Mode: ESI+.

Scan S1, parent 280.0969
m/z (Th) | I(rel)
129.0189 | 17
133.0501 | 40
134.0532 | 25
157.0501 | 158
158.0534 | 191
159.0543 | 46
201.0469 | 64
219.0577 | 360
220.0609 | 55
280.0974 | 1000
Ion formula probably C18H16OP+. What was isolated is the M+1 isotope of that ion. Retention time: 169 s.

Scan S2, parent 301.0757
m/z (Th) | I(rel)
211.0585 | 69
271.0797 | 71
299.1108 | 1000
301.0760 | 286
Ion formula probably C18H15NaOP+. Another ion of the same compound would help confirm this. Much of the strong signal is not assigned to this ion. Retention time: 184 s.

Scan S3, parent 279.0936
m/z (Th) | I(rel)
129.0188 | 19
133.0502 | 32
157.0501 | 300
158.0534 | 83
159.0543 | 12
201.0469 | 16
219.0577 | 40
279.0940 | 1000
Ion formula probably C18H16OP+. Retention time: 191 s.

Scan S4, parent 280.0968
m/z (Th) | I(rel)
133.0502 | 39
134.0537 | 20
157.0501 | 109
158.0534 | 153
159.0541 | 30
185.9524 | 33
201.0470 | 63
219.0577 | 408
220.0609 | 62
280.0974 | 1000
Ion formula probably C18H16OP+. What was isolated is the M+1 isotope of that ion. Retention time: 201 s.

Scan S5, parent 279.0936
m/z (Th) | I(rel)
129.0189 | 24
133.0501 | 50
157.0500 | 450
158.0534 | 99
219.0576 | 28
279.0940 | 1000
Ion formula probably C18H16OP+. Retention time: 213 s.

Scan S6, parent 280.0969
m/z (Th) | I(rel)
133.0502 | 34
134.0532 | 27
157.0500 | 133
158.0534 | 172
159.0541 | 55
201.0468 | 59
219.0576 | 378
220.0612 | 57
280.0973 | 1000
Ion formula probably C18H16OP+. What was isolated is the M+1 isotope of that ion. Retention time: 223 s.

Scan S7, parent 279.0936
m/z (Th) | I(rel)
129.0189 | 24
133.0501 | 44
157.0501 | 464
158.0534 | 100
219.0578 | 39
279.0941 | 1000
Ion formula probably C18H16OP+. Retention time: 245 s.

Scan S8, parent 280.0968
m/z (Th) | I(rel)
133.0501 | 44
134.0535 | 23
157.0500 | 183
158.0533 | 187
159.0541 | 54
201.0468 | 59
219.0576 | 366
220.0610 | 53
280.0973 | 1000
Ion formula probably C18H16OP+. What was isolated is the M+1 isotope of that ion. Retention time: 256 s.

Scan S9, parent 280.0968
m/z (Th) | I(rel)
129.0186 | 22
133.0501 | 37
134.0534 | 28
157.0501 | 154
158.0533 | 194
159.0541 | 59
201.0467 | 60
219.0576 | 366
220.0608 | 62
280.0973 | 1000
Ion formula probably C18H16OP+. What was isolated is the M+1 isotope of that ion. Retention time: 311 s.

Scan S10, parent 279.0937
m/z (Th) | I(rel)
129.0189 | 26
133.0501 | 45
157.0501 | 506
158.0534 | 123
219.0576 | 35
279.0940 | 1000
Ion formula probably C18H16OP+. Retention time: 333 s.

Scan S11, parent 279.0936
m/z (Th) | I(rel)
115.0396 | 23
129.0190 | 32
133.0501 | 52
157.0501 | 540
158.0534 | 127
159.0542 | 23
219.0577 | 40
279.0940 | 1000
Ion formula probably C18H16OP+. Retention time: 355 s.

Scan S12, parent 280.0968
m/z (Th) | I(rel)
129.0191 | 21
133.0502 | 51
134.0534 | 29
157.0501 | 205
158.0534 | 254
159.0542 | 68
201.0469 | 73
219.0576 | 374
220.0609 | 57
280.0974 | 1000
Ion formula probably C18H16OP+. What was isolated is the M+1 isotope of that ion. Retention time: 377 s.

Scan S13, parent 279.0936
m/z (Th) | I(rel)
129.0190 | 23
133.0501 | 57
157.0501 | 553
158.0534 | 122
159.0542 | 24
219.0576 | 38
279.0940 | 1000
Ion formula probably C18H16OP+. Retention time: 400 s.

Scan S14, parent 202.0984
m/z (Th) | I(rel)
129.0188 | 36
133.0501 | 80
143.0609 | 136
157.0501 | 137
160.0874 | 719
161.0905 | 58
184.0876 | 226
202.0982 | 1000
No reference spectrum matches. Formula candidates: C11H12N3O+, score 0.85. If right, neutral C11H11N3O, [M+H]+. Assuming C11H12N3O+: peaks explained: 184.0876 C11H10N3+, 160.0874 C9H10N3+, 143.0609 C9H7N2+. Losses from the precursor: H2O to 184.0876, C2H2O to 160.0874. Retention time: 404 s.

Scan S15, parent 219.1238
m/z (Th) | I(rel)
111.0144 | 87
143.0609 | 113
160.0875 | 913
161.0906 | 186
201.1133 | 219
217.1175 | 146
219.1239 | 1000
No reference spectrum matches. No formula scored well. Losses from the precursor: H2O to 201.1133. Small ions: 160.0875 C9H10N3+, 143.0609 C9H7N2+. Retention time: 427 s.

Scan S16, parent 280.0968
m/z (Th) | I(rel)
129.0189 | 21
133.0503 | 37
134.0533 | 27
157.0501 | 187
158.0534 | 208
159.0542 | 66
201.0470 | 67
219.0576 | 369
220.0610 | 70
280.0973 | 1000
Ion formula probably C18H16OP+. What was isolated is the M+1 isotope of that ion. Retention time: 432 s.

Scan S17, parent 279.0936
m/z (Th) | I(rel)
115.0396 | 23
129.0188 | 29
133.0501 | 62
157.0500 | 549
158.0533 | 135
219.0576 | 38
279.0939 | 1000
Ion formula probably C18H16OP+. Retention time: 433 s.

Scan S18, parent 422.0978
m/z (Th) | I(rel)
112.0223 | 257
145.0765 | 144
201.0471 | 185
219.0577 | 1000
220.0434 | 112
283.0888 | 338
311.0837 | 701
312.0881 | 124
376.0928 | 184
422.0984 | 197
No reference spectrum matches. No formula scored well. Losses from the precursor: CH2O2 to 376.0928. Small ions: 145.0765 C9H9N2+. Retention time: 449 s.

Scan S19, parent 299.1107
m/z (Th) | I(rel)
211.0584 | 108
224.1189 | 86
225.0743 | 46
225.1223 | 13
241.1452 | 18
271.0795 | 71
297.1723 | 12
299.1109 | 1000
Likely Triethyl citrate, CCOC(=O)CC(O)(CC(=O)OCC)C(=O)OCC (C12H20O7, [M+Na]+). Retention time: 453 s.
Peaks:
  299.1109 C12H20NaO7+ precursor
  271.0795 C10H16NaO7+
  225.0743 C9H14NaO5+
  211.0584 C8H12NaO5+
Chance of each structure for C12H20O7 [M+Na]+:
  Triethyl citrate, CCOC(=O)CC(O)(CC(=O)OCC)C(=O)OCC, p=0.86
  other, p=0.14

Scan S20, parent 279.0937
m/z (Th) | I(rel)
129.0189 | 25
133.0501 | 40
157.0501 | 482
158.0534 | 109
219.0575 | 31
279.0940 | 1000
Ion formula probably C18H16OP+. Retention time: 455 s.

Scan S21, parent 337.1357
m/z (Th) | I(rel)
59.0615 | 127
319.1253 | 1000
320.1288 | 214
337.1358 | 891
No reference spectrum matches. Formula candidates: C21H22O2P+, score 0.86. If right, neutral C21H21O2P, [M+H]+. Losses from the precursor: H2O to 319.1253. Retention time: 460 s.

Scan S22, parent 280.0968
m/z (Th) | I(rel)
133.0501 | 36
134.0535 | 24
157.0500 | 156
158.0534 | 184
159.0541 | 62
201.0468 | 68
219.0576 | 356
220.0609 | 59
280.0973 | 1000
Ion formula probably C18H16OP+. What was isolated is the M+1 isotope of that ion. Retention time: 466 s.

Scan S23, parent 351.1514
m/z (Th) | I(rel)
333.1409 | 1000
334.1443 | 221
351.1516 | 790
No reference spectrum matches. Formula candidates: C21H20FN2O2+, score 0.31. Losses from the precursor: H2O to 333.1409. Retention time: 473 s.

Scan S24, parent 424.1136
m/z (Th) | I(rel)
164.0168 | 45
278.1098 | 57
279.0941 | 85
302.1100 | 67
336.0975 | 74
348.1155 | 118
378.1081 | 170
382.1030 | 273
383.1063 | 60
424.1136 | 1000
Likely formula C23H22NO3PS ([M+H]+, ion C23H23NO3PS+). Retention time: 473 s.

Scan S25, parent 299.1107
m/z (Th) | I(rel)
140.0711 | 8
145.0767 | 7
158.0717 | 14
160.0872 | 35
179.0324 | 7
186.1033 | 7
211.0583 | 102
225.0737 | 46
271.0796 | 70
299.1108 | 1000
Likely Triethyl citrate, CCOC(=O)CC(O)(CC(=O)OCC)C(=O)OCC (C12H20O7, [M+Na]+). Retention time: 475 s.
Peaks:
  299.1108 C12H20NaO7+ precursor
  271.0796 C10H16NaO7+
  225.0737 C9H14NaO5+
  211.0583 C8H12NaO5+
  179.0324 C7H8NaO4+
Chance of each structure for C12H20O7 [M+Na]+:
  Triethyl citrate, CCOC(=O)CC(O)(CC(=O)OCC)C(=O)OCC, p=0.89
  other, p=0.11

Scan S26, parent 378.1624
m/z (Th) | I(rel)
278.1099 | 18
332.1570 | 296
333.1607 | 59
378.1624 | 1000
Ion formula probably C22H21FN3O2+. Retention time: 477 s.
Peaks:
  378.1624 C22H21FN3O2+ precursor
  332.1570 C21H19FN3+
  278.1099 C17H13FN3+

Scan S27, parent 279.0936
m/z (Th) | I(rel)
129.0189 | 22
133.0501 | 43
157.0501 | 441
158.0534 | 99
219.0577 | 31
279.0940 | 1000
Ion formula probably C18H16OP+. Retention time: 478 s.

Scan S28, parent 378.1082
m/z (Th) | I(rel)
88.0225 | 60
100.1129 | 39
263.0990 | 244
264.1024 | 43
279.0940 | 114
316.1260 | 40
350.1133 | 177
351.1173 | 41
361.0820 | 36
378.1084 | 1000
Ion formula probably C21H17FN3OS+. Retention time: 484 s.
Peaks:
  378.1084 C21H17FN3OS+ precursor
  361.0820 C21H14FN2OS+
  350.1133 C20H17FN3S+
  316.1260 C20H15FN3+
  263.0990 C17H12FN2+
  88.0225 C3H6NS+

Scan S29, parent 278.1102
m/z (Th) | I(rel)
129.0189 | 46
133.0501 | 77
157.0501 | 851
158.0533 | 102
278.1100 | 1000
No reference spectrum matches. No formula scored well. Retention time: 487 s.

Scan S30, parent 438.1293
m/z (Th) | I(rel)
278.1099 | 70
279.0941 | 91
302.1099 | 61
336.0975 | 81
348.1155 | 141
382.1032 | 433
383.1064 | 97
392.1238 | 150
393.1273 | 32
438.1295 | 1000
Likely formula C24H24NO3PS ([M+H]+, ion C24H25NO3PS+). Retention time: 489 s.
Peaks:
  438.1295 C24H25NO3PS+ precursor
  336.0975 C24H16S+•
Chance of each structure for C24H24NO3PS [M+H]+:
  CCC(=O)SCC(N=P(c1ccccc1)(c1ccccc1)c1ccccc1)C(=O)O (in silico), p=0.20
  other, p=0.80

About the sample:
Source: Homo sapiens
Mass spectrometer: Q Exactive
Material: cultured cells
Title: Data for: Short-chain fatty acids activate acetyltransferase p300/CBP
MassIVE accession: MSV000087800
